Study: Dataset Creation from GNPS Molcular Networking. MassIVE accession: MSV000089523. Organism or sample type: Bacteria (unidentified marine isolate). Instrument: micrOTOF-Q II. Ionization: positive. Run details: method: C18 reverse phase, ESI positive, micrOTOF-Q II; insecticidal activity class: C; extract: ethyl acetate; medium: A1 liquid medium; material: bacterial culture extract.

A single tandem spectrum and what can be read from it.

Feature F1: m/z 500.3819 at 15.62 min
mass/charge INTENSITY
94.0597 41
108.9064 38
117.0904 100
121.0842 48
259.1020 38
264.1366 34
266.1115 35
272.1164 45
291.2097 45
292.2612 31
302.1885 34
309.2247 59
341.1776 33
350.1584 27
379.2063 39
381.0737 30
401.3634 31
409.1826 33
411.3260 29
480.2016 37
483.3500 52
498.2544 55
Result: Precursor loses NH3 to 483.3500. Fragments with one fitting formula: 121.0842 C5H13O3+. No confident formula. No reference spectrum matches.
